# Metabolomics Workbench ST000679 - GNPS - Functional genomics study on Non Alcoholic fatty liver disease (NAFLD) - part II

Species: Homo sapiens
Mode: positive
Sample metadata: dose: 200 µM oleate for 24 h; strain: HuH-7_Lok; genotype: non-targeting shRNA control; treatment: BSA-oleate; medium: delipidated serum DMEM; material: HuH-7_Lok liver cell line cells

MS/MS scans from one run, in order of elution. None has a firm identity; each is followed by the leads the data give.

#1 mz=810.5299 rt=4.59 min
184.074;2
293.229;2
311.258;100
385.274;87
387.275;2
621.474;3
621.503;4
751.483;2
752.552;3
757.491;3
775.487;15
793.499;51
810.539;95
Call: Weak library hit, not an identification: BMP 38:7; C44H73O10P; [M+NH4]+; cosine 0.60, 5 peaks. No formula scored well.

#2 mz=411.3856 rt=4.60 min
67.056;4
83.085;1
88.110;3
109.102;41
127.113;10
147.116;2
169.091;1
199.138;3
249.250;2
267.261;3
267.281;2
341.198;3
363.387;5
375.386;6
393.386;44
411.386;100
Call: Best ion formula, uncertain: C26H51O3+. This scan alone may not settle the call.

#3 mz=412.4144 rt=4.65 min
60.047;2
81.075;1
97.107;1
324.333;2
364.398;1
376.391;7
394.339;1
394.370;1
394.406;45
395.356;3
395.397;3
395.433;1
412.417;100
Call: Ion C26H54NO2+, likely [M+H]+ of C26H53NO2; structure open. This scan alone may not settle the call.
Annotated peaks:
412.417: C26H54NO2+ precursor
394.406: C26H52NO+ (loss of H2O)

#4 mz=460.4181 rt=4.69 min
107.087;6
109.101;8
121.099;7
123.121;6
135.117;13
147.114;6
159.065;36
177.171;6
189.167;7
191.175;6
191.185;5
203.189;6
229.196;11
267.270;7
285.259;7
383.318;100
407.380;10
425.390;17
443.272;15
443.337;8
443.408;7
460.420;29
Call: Best ion formula, uncertain: C30H54NO2+. This scan alone may not settle the call.

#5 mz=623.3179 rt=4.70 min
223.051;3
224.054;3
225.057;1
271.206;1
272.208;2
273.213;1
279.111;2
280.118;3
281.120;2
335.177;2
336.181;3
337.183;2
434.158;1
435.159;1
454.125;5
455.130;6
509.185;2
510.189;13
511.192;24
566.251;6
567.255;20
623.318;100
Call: Best ion formula, uncertain: C33H51O7P2+. The selected precursor is its M+2 isotope peak.

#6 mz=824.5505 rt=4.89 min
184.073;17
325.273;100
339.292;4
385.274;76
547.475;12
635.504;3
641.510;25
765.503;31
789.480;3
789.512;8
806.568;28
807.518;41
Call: Ion C45H79NO10P+, likely [M+H]+ of C45H78NO10P; structure open. Likely class: Glycerophospholipids.
Annotated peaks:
807.518: C45H76O10P+ (loss of NH3)
789.512: C45H74O9P+ (loss of H2O + NH3)
765.503: C43H74O9P+ (loss of C2H5NO)
325.273: C20H37O3+
184.073: C5H15NO4P+

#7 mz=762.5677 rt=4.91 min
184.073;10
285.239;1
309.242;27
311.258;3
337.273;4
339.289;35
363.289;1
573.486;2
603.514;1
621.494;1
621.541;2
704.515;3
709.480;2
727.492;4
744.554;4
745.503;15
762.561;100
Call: Best ion formula, uncertain: C41H81NO9P+.
Annotated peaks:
762.561: C41H81NO9P+ precursor
744.554: C41H79NO8P+ (loss of H2O)
339.289: C21H39O3+
337.273: C21H37O3+
311.258: C19H35O3+
309.242: C19H33O3+
184.073: C5H15NO4P+

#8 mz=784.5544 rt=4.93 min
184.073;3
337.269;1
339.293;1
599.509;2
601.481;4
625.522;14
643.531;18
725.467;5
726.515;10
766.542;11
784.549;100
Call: Best ion formula, uncertain: C43H79NO9P+.
Annotated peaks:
784.549: C43H79NO9P+ precursor
766.542: C43H77NO8P+ (loss of H2O)
726.515: C41H75O8P+•
643.531: C41H71O5+
625.522: C41H69O4+
601.481: C38H65O5+
184.073: C5H15NO4P+

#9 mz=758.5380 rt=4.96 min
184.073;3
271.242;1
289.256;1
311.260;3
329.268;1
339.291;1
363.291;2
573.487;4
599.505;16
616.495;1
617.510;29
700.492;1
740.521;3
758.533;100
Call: Ion C41H77NO9P+, likely [M+H]+ of C41H76NO9P; structure open.
Annotated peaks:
758.533: C41H77NO9P+ precursor
740.521: C41H75NO8P+ (loss of H2O)
617.510: C39H69O5+
599.505: C39H67O4+
573.487: C37H65O4+
363.291: C23H39O3+
329.268: C19H37O4+
311.260: C19H35O3+
184.073: C5H15NO4P+

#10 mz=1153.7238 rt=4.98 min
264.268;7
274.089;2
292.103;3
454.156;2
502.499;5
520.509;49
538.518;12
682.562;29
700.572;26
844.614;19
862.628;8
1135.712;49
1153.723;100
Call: Composition C57H105N2O21+; not identified further.
Annotated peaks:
1153.723: C57H105N2O21+ precursor
1135.712: C57H103N2O20+ (loss of H2O)
862.628: C46H88NO13+
844.614: C46H86NO12+
700.572: C40H78NO8+
682.562: C40H76NO7+
502.499: C34H64NO+
292.103: C11H18NO8+
264.268: C18H34N+

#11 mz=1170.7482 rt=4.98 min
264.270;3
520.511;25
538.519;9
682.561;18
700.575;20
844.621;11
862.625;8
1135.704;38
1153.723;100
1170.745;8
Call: Ion C57H108N3O21+, likely [M+NH4]+ of C57H104N2O21; structure open.
Annotated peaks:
1170.745: C57H108N3O21+ precursor
1153.723: C57H105N2O21+ (loss of NH3)
1135.704: C57H103N2O20+ (loss of H2O + NH3)
700.575: C40H78NO8+
Structure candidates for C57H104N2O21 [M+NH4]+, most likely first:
GM3 d18:1/16:0, CCCCCCCCCCCCCC=CC(O)C(COC1OC(CO)C(OC2OC(CO)C(O)C(OC3(C(=O)O)CC(O)C(NC(C)=O)C(C(O)C(O)CO)O3)C2O)C(O)C1O)NC(=O)CCCCCCCCCCCCCCC 43%
none of these 57%

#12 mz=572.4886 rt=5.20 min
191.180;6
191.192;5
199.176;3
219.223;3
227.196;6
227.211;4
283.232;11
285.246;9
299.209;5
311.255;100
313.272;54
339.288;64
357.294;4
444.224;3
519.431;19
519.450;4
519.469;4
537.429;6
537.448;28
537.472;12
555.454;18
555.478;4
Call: Composition C33H66NO6+; not identified further.
Annotated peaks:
537.448: C33H61O5+ (loss of H2O + NH3)
339.288: C21H39O3+
313.272: C19H37O3+
191.180: C14H23+

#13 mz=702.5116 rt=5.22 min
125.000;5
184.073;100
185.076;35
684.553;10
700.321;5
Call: Likely the lipid PC 30:2 (C38H72NO8P, [M+H]+). This scan alone may not settle the call.
Annotated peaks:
184.073: C5H15NO4P+
125.000: C2H6O4P+

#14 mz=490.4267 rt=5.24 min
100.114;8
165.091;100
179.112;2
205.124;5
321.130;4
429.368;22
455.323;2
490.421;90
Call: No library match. Formula candidates: C31H56NO3+, score 0.43.

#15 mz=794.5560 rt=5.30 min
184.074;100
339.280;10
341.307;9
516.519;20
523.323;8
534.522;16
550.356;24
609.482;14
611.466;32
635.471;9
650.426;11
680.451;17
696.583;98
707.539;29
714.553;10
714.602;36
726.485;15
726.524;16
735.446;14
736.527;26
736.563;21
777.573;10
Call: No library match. No formula scored well. Losses from the precursor: SO3 to 714.602, H3PO4 to 696.583.

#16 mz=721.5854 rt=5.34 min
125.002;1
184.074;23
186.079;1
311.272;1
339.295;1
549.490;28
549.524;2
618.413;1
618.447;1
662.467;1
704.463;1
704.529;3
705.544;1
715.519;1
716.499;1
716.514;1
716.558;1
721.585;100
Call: Tentatively the lipid PC O-31:1 (C39H78NO7P, [M+NH4]+).
Annotated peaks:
721.585: C39H82N2O7P+ precursor
549.524: C36H69O3+
311.272: C23H35+
184.074: C5H15NO4P+

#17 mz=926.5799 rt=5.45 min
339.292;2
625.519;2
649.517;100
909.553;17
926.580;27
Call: Ion C49H85NO13P+, likely [M+NH4]+ of C49H81O13P; structure open. Likely class: Glycerophospholipids.
Annotated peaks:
926.580: C49H85NO13P+ precursor
909.553: C49H82O13P+ (loss of NH3)

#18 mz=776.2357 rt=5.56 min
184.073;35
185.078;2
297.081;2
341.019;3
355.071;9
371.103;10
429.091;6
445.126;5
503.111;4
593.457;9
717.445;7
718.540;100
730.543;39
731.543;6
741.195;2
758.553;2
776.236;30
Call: Reads as siloxane background ion. This scan alone may not settle the call.

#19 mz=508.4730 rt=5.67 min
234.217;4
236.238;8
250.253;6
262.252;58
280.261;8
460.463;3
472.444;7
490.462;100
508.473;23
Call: Tentatively the lipid Cer 32:2;O2 (C32H61NO3, [M+H]+).
Annotated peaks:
508.473: C32H62NO3+ precursor
490.462: C32H60NO2+ (loss of H2O)
262.252: C18H32N+
250.253: C17H32N+
236.238: C16H30N+

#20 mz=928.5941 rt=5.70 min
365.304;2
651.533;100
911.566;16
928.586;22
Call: Tentatively the lipid PI 40:6 (C49H83O13P, [M+NH4]+).
Annotated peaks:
928.586: C49H87NO13P+ precursor
911.566: C49H84O13P+ (loss of NH3)

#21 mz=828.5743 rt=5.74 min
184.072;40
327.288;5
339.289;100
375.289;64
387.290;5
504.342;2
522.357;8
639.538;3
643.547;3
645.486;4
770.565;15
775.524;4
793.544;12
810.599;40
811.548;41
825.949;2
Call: Tentatively the lipid PS 39:3 (C45H82NO10P, [M+H]+).
Annotated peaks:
811.548: C45H80O10P+ (loss of NH3)
793.544: C45H78O9P+ (loss of H2O + NH3)
775.524: C45H76O8P+ (loss of 2 H2O + NH3)
770.565: C43H81NO8P+ (loss of C2H2O2)
522.357: C26H53NO7P+
387.290: C25H39O3+
375.289: C24H39O3+
339.289: C21H39O3+
327.288: C20H39O3+
184.072: C5H15NO4P+

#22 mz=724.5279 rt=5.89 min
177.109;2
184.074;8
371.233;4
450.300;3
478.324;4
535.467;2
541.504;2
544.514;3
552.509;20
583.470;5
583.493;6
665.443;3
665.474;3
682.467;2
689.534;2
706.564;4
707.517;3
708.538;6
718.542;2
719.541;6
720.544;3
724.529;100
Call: Best ion formula, uncertain: C41H75NO7P+.
Annotated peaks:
724.529: C41H75NO7P+ precursor
478.324: C28H47O4P+•
450.300: C22H45NO6P+
371.233: C20H36O4P+
184.074: C5H15NO4P+
